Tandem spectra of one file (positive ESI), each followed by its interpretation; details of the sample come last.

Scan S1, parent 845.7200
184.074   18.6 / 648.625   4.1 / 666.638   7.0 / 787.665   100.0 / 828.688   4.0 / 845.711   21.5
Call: Likely the lipid HexCer 42:1;O3 (C48H93NO9, [M+NH4]+). A better scan would help confirm this. Eluted at 7.8 min.

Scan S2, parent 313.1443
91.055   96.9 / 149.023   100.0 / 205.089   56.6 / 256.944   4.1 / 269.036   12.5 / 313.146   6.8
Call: [M+H]+ of C19H20O4; probably Benzyl butyl phthalate, CCCCOC(=O)c1ccccc1C(=O)OCc1ccccc1 or a near isomer. Eluted at 7.9 min.
Structure candidates for C19H20O4 [M+H]+, most likely first: Benzyl butyl phthalate, CCCCOC(=O)c1ccccc1C(=O)OCc1ccccc1, p=45% | something else, p=55%

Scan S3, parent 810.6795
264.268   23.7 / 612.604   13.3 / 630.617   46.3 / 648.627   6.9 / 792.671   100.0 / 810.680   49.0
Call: Tentatively the lipid HexCer 42:2;O2 (C48H91NO8, [M+H]+). Eluted at 8.0 min.

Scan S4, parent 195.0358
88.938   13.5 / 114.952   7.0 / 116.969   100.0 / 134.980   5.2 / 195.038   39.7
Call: Likely inorganic or metal-containing ion. Eluted at 8.0 min.

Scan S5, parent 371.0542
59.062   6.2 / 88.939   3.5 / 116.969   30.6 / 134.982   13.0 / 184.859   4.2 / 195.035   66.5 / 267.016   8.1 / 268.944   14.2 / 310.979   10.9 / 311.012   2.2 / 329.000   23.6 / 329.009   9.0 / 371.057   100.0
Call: Likely metal adduct ion. Eluted at 8.0 min.

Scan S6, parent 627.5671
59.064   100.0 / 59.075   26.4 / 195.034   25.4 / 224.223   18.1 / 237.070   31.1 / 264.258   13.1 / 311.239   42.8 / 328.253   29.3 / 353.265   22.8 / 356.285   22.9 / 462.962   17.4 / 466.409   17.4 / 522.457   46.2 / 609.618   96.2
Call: The ion is C37H75N2O5+. Another ion of the same compound would help confirm this. Eluted at 8.0 min.

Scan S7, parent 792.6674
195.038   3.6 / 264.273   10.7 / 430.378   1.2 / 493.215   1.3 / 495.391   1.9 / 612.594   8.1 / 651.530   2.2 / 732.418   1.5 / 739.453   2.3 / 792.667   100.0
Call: Ion formula probably C48H90NO7+. Eluted at 8.0 min.

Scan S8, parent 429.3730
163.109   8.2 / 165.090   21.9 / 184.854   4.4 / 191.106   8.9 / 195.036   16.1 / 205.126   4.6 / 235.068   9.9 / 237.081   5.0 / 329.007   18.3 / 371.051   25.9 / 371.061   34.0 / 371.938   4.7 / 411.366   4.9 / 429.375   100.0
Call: Precursor loses H2O to 411.366. Eluted at 8.0 min.

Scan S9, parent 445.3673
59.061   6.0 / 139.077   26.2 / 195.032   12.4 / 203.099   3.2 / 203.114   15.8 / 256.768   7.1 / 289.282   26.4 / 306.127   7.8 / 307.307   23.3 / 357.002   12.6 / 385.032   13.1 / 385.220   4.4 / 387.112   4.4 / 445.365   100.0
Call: Low-mass fragments fit 139.077 C8H11O2+, 59.061 C2H7N2+. Eluted at 8.0 min.

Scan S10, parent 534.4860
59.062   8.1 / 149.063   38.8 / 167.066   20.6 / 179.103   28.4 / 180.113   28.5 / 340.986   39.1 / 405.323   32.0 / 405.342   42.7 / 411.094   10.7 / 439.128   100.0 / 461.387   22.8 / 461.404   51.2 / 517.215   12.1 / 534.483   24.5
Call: The ion is C34H64NO3+. A better scan would help confirm this. Eluted at 8.0 min.

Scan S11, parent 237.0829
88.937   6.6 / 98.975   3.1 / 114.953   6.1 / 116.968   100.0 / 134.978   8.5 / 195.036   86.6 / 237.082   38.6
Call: Reads as calcium adduct ion (CaC8H21O3S+). Eluted at 8.1 min.

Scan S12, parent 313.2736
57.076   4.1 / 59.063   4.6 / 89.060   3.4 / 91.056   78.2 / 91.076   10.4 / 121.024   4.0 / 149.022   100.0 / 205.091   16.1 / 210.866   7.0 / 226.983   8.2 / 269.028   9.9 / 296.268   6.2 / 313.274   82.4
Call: Ion formula probably C19H37O3+. A better scan would help confirm this. Eluted at 8.1 min.

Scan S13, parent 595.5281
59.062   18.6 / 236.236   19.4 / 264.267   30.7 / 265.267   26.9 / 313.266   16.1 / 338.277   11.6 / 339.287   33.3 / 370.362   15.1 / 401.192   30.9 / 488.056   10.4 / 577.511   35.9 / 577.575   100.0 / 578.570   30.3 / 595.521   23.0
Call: The ion is C37H71O5+. A better scan would help confirm this. Some main peaks are unassigned, so the spectrum may be mixed. Eluted at 8.1 min.

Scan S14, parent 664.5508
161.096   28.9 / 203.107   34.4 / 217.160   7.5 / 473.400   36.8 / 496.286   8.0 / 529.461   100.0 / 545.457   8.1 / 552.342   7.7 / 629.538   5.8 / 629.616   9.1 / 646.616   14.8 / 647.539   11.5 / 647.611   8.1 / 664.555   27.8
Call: Tentative formulas, best first: C40H74NO6+ (57% of fragment height). Eluted at 8.1 min.

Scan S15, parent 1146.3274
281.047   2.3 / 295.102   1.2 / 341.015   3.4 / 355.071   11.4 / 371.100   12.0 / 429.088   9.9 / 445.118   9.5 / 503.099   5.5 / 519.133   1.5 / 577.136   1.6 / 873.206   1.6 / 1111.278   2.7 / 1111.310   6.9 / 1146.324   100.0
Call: Likely siloxane background ion. Eluted at 8.1 min.

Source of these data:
Species: Mus musculus
Health: diabetic
Genotype: db/db diabetic
Method: positive ion mode
Material: Plasma
Study: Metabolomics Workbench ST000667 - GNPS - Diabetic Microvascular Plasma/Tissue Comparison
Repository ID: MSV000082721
